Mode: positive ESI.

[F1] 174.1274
up to 10%: 167.0551 / 158.0972 [C11H12N+ (CH4 lost)] / 118.0654 [C8H8N+ (C4H8 lost)] / 116.0249 / 112.9508 | 10 to 40%: 159.1040 [C11H13N+•] / 132.0807 [C9H10N+ (C3H6 lost)] / 88.0220 | over 40%: 174.1275 [precursor]
Call: Ion formula C12H16N+; adduct and structure open. (p = 1.00). Retention time: 10 s.

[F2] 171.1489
up to 10%: 92.0498 / 84.0447 / 69.0703 [C5H9+] / 61.9081 | 10 to 40%: 83.0860 [C6H11+ (C3H8N2O lost)] / 55.0550 [C4H7+] | over 40%: 171.1490 [precursor] / 89.0713 [C3H9N2O+ (C6H10 lost)] / 72.0449 [C3H6NO+ (C6H13N lost)]
Call: C9H19N2O+; most likely C9H18N2O as [M+H]+. No structure assigned. (p = 0.90). Retention time: 13 s.
Candidates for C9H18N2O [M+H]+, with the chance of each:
  3-Cyclohexyl-1,1-dimethylurea, CN(C)C(=O)NC1CCCCC1 28%
  none of these 72%

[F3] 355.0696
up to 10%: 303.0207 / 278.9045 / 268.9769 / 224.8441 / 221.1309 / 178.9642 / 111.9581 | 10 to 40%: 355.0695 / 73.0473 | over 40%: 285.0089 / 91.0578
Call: Reads as siloxane background ion. (p = 0.95). Retention time: 25 s.

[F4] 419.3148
up to 10%: 319.2583 / 319.2163 / 303.3156 / 90.8736 / 89.9008 / 69.9027 | 10 to 40%: 85.1017 [C6H13+] | over 40%: 149.0233 [C8H5O3+] / 71.0861 [C5H11+] / 57.0705 [C4H9+]
Call: C26H43O4+; most likely C26H42O4 as [M+H]+. No structure assigned. Likely class: Benzene and substituted derivatives. (p = 0.96). Retention time: 29 s.
Candidates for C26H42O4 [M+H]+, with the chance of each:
  Diisononyl phthalate, CC(C)CCCCCCOC(=O)c1ccccc1C(=O)OCCCCCCC(C)C 30%
  Bis(3,5,5-trimethylhexyl) phthalate, CC(CCOC(=O)c1ccccc1C(=O)OCCC(C)CC(C)(C)C)CC(C)(C)C 5%
  bis(2,4-dimethylheptyl) benzene-1,2-dicarboxylate, CCCC(C)CC(C)COC(=O)c1ccccc1C(=O)OCC(C)CC(C)CCC 3%
  none of these 62%

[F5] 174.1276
up to 10%: 167.0564 / 158.0953 / 145.0894 [C10H11N+•] / 118.0653 [C8H8N+ (C4H8 lost)] | 10 to 40%: 159.1043 [C11H13N+•] / 132.0805 [C9H10N+ (C3H6 lost)] / 88.0221 | over 40%: 174.1276 [precursor]
Call: [M+H]+ of C12H15N; probably 2,2,4-Trimethyl-1,2-dihydroquinoline, CC1=CC(C)(C)Nc2ccccc21 or a near isomer. (p = 0.71). Retention time: 31 s.
Candidates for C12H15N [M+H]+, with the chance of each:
  2,2,4-Trimethyl-1,2-dihydroquinoline, CC1=CC(C)(C)Nc2ccccc21 42%
  none of these 58%

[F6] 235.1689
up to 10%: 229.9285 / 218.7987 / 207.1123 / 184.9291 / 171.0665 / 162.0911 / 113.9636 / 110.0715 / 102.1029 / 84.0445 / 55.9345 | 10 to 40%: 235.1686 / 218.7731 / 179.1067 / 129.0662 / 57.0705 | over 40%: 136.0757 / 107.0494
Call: Ion formula C15H23O2+; adduct and structure open. This scan alone may not settle the call. Retention time: 31 s.

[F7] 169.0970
up to 10%: 141.1021 [C7H13N2O+ (CO lost)] / 96.0810 / 72.0449 [C3H6NO+ (C5H7NO lost)] | 10 to 40%: 98.0603 [C5H8NO+ (C3H5NO lost)] | over 40%: 169.0969 [precursor] / 70.0657 [C4H8N+ (C4H5NO2 lost)]
Call: [M+H]+ of C8H12N2O2; a weak lead is Cyclo(-Ala-Pro), CC1N=C(O)C2CCCN2C1=O or something close to it. Likely class: Carboxylic acids and derivatives. (p = 0.52). Retention time: 33 s.
Candidates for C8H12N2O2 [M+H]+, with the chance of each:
  Cyclo(-Ala-Pro), CC1N=C(O)C2CCCN2C1=O 42%
  none of these 58%

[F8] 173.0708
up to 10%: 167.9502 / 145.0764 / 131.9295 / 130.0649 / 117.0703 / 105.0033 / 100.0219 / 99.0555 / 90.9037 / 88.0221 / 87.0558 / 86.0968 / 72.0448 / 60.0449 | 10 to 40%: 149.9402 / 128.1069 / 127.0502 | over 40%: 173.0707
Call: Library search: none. No formula scored well. Neutral losses: CO to 145.0764, HNCO to 130.0649. Low-mass fragments fit 145.0764 C9H9N2+, 130.0649 C9H8N+, 117.0703 C9H9+, 72.0448 C3H6NO+. Commonly read as 130.0649 (indole methylene), though other structures fit. Retention time: 34 s.

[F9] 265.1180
up to 10%: 265.1196 [precursor] / 237.1240 [C12H17N2O3+ (CO lost)] / 219.1124 [C12H15N2O2+ (CH2O2 lost)] / 196.0471 / 192.1025 [C11H14NO2+ (C2H3NO2 lost)] / 74.0606 [C3H8NO+] / 58.0658 [C3H8N+] | 10 to 40%: 247.1078 [C13H15N2O3+ (H2O lost)] / 224.8467 / 176.1066 [C11H14NO+ (C2H3NO3 lost)] / 174.0911 [C11H12NO+ (C2H5NO3 lost)] / 162.0545 [C9H8NO2+] / 141.0659 [C6H9N2O2+] / 136.0757 [C8H10NO+] / 85.0400 [C3H5N2O+] | over 40%: 113.0711 [C5H9N2O+] / 107.0493 [C7H7O+]
Call: [M+H]+ of C13H16N2O4; a weak lead is CC(O)C1NC(=O)C(Cc2ccc(O)cc2)NC1=O or something close to it. Likely class: Carboxylic acids and derivatives. (p = 0.60). Retention time: 34 s.
Candidates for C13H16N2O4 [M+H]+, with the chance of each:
  CC(O)C1NC(=O)C(Cc2ccc(O)cc2)NC1=O 60%
  O=C1NC(Cc2ccc(O)cc2)C(=O)NC1CCO (in silico) 4%
  none of these 36%

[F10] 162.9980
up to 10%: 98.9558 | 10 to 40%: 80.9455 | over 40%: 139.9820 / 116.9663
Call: Reads as inorganic or metal-containing ion. (p = 0.80). Retention time: 35 s.

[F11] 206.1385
up to 10%: 122.0240 / 103.0946 / 103.0755 [C5H11O2+ from *C(O)C(C)(C)CO] / 100.0905 / 95.0496 [C6H7O+] / 88.0221 / 85.0648 [C5H9O+] / 69.0705 [C5H9+] | 10 to 40%: 206.1389 [precursor] / 188.1275 [C9H18NO3+ (H2O lost)] / 188.0700 / 170.1169 [C9H16NO2+ (2 H2O lost)] / 116.0528 / 102.0550 [C4H8NO2+ from *C(=O)NCCCO] / 74.0241 [C2H4NO2+] / 58.0657 [C3H8N+] | over 40%: 76.0762 [C3H10NO+]
Call: Likely Dexpanthenol, CC(C)(CO)C(O)C(=O)NCCCO (C9H19NO4, [M+H]+). Likely class: Fatty Acyls. (p = 0.79). Retention time: 35 s.
Candidates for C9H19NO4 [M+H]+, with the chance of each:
  Dexpanthenol, CC(C)(CO)C(O)C(=O)NCCCO 79%
  none of these 21%

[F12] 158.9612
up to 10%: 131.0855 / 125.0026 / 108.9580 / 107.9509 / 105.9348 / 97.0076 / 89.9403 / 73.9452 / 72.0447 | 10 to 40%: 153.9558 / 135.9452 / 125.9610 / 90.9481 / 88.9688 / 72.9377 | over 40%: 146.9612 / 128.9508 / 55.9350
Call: Reads as inorganic or metal-containing ion. (p = 0.80). Retention time: 36 s.

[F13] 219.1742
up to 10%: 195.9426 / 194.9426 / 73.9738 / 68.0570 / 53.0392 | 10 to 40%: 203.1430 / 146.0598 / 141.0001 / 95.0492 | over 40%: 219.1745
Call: Ion formula probably C15H23O+. This spectrum alone may not be enough to confirm it. Retention time: 40 s.

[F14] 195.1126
10 to 40%: 98.0604 [C5H8NO+ (C5H7NO lost)] | over 40%: 195.1126 [precursor] / 70.0657 [C4H8N+]
Call: [M+H]+ of C10H14N2O2; a weak lead is O=C1C2CCCN2C(=O)C2CCCN12 or something close to it. Likely class: Carboxylic acids and derivatives. (p = 0.62). Retention time: 46 s.
Candidates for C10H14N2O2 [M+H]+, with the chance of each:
  O=C1C2CCCN2C(=O)C2CCCN12 62%
  C=CCC1NC(=O)C2CCCN2C1=O 4%
  none of these 34%

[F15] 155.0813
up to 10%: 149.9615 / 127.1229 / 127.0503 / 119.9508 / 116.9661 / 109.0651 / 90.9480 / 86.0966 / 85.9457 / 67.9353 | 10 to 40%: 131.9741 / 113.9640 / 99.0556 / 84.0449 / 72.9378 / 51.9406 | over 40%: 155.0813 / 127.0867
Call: Ion formula probably C7H11N2O2+. Retention time: 54 s.

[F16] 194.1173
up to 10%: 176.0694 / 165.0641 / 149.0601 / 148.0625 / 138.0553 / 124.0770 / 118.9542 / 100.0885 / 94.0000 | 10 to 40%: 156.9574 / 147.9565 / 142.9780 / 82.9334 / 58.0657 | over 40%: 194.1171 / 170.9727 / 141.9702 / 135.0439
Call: Ion formula C11H16NO2+; adduct and structure open. This scan alone may not settle the call. Some main peaks are unassigned, so the spectrum may be mixed. Retention time: 59 s.

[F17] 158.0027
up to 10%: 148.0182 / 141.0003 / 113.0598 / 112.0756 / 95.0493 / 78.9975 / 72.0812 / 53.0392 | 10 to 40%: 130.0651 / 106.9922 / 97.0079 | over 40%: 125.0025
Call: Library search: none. No formula scored well. Retention time: 59 s.

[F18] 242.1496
up to 10%: 225.1481 / 169.1330 / 141.0657 [C6H9N2O2+] / 113.0713 / 69.0704 | 10 to 40%: 225.1229 [C11H17N2O3+ (NH3 lost)] / 129.0661 [C5H9N2O2+] / 84.0448 [C4H6NO+] | over 40%: 197.1283 [C10H17N2O2+ (CH3NO lost)] / 86.0969 [C5H12N+]
Call: [M+H]+ of C11H19N3O3; a weak lead is CC(C)CC1NC(=O)C(CCC(N)=O)NC1=O or something close to it. Likely class: Carboxylic acids and derivatives. (p = 0.64). Retention time: 62 s.
Candidates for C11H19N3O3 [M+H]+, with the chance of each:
  CC(C)CC1NC(=O)C(CCC(N)=O)NC1=O 64%
  3-(5-butan-2-yl-3,6-dioxopiperazin-2-yl)propanamide, CCC(C)C1NC(=O)C(CCC(N)=O)NC1=O (in silico) 3%
  none of these 33%

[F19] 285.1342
up to 10%: 270.9766 / 236.0269 / 224.8526 / 224.8307 / 224.1197 / 181.8090 / 138.0657 [C6H8N3O+] / 129.9062 / 83.0605 [C4H7N2+] / 82.0531 | 10 to 40%: 268.9782 / 268.1074 [C15H14N3O2+ (NH3 lost)] / 257.1395 [C14H17N4O+ (CO lost)] / 212.1182 [C13H14N3+ (C2H3NO2 lost)] / 166.0603 [C7H8N3O2+] / 120.0810 [C8H10N+] | over 40%: 285.1342 [precursor] / 110.0715 [C5H8N3+]
Call: [M+H]+ of C15H16N4O2; probably CYCLO(-HIS-PHE), O=C1NC(Cc2cnc[nH]2)C(=O)NC1Cc1ccccc1 or a near isomer. Likely class: Carboxylic acids and derivatives. (p = 0.70). Retention time: 62 s.
Candidates, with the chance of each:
  CYCLO(-HIS-PHE), O=C1NC(Cc2cnc[nH]2)C(=O)NC1Cc1ccccc1 as [M+H]+ 70%
  Phe-his, NC(Cc1ccccc1)C(=O)NC(Cc1cnc[nH]1)C(=O)O as [M+H-H2O]+ 9%
  none of these 21%

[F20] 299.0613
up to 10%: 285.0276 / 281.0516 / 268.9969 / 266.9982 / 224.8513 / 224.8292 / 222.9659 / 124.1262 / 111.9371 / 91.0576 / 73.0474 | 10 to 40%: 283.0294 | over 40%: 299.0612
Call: Reads as metal adduct ion. (p = 0.52). Retention time: 64 s.

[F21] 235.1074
up to 10%: 217.0990 / 189.1022 / 179.1063 [C11H15O2+ (CN2O lost)] / 160.0754 / 144.0810 [C10H10N+ (C2H5NO3 lost)] / 144.0531 / 91.0544 [C7H7+] / 57.0705 [C4H9+] | 10 to 40%: 235.1070 [precursor] / 207.1125 [C11H15N2O2+ (CO lost)] / 162.0912 [C10H12NO+ (C2H3NO2 lost)] / 87.0557 [C3H7N2O+] / 60.0450 [C2H6NO+] | over 40%: 120.0808 [C8H10N+]
Call: [M+H]+ of C12H14N2O3; a weak lead is CYCLO(-PHE-SER), O=C1NC(Cc2ccccc2)C(=O)NC1CO or something close to it. Likely class: Carboxylic acids and derivatives. (p = 0.62). Retention time: 67 s.
Candidates, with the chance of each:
  CYCLO(-PHE-SER), O=C1NC(Cc2ccccc2)C(=O)NC1CO as [M+H]+ 62%
  Ser-phe, NC(CO)C(=O)NC(Cc1ccccc1)C(=O)O as [M+H-H2O]+ 6%
  none of these 32%

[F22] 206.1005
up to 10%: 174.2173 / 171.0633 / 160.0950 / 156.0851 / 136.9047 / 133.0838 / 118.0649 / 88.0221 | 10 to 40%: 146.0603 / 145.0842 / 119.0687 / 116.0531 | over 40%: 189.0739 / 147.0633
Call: Ion formula C11H13N2O2+; adduct and structure open. The selected precursor is its M+1 isotope peak. Retention time: 70 s.

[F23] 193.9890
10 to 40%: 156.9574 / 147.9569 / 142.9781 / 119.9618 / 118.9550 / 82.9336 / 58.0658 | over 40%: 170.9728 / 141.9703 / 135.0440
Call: Reads as inorganic or metal-containing ion. (p = 0.80). Retention time: 75 s.

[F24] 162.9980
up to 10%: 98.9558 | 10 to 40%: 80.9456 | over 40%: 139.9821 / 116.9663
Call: Reads as inorganic or metal-containing ion. (p = 0.80). Retention time: 78 s.

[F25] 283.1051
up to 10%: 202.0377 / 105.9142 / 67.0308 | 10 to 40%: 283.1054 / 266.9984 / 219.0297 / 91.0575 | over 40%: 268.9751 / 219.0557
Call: Ion formula C14H16N2NaO3+; adduct and structure open. This ion alone may not settle the call. Some main peaks are unassigned, so the spectrum may be mixed. Retention time: 81 s.

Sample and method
Organism: Bacillus subtilis
Acquired on: Q Exactive HF
Preparation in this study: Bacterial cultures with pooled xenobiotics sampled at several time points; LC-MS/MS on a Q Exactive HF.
Sample: time: time point 0; method: Q Exactive HF
Study: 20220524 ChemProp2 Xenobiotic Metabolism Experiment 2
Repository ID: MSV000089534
